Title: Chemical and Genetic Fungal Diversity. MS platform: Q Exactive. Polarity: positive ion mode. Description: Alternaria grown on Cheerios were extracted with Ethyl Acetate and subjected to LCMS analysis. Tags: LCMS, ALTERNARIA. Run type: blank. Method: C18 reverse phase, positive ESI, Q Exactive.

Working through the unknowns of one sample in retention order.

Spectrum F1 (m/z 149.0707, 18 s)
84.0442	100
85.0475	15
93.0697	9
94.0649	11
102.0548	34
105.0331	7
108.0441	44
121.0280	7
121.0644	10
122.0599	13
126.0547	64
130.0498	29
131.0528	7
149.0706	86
Best ion formula, uncertain: C8H9N2O+. Confidence 0.70.
Annotated peaks: 149.0706 C8H9N2O+ precursor | 122.0599 C7H8NO+ (HCN lost) | 108.0441 C6H6NO+ (C2H3N lost) | 105.0331 C7H5O+ (CH4N2 lost) | 94.0649 C6H8N+ (C2HNO lost) | 93.0697 C7H9+ (CN2O lost) | 84.0442 C4H6NO+ (C4H3N lost)

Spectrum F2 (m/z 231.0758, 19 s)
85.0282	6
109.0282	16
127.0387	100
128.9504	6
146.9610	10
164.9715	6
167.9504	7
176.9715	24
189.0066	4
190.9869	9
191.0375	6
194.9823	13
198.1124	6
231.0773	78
Low-mass fragments fit 109.0282 C6H5O2+, 85.0282 C4H5O2+. Formula candidates: C12H11N2O3+ (38% of fragment height).

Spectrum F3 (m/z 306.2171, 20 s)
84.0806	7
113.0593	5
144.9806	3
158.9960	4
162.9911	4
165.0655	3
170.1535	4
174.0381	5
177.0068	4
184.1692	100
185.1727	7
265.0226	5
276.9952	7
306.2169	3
Low-mass fragments fit 84.0806 C5H10N+. Formula candidates: C17H28N3O2+ (46% of fragment height).

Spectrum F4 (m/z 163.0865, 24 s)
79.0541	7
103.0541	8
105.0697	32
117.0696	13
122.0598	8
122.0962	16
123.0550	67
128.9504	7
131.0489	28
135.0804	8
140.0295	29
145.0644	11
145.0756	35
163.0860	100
Likely formula C9H10N2O ([M+H]+, ion C9H11N2O+). Confidence 0.80.
Annotated peaks: 163.0860 C9H11N2O+ precursor | 145.0756 C9H9N2+ (H2O lost) | 123.0550 C6H7N2O+ (C3H4 lost) | 122.0598 C7H8NO+ (C2H3N lost) | 105.0697 C8H9+ (CH2N2O lost) | 103.0541 C8H7+ (CH4N2O lost) | 79.0541 C6H7+ (C3H4N2O lost)
Structure candidates for C9H10N2O [M+H]+, most likely first: 25% Aminorex, NC1=NCC(c2ccccc2)O1 | 75% not listed

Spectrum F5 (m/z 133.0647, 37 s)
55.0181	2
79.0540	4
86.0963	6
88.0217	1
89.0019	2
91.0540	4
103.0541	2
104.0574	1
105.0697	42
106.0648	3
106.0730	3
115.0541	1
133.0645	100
Neutral losses: CO to 105.0697. Low-mass fragments fit 105.0697 C8H9+, 91.0540 C7H7+, 86.0963 C5H12N+, 79.0540 C6H7+.

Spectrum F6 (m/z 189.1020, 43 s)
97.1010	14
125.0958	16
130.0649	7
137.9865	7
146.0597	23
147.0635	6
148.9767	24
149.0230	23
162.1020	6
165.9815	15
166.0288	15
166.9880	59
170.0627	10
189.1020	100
Best ion formula, uncertain: C11H13N2O+. This ion alone may not settle the call.

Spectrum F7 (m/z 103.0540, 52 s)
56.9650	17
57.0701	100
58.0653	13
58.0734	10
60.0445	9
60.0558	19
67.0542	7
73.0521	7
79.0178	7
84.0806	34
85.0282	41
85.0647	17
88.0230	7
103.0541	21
No annotation.

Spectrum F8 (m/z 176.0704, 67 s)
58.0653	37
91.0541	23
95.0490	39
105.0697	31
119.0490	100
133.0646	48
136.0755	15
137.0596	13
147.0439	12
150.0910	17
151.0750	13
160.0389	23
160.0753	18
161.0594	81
Best ion formula, uncertain: C10H10NO2+. Confidence 0.63.
Annotated peaks: 160.0389 C9H6NO2+ (CH4 lost) | 147.0439 C9H7O2+ (CH3N lost) | 137.0596 C8H9O2+ (C2HN lost) | 133.0646 C9H9O+ (HNCO lost) | 119.0490 C8H7O+ (C2H3NO lost) | 105.0697 C8H9+ (C2HNO2 lost) | 95.0490 C6H7O+ (C4H3NO lost) | 91.0541 C7H7+ (C3H3NO2 lost)
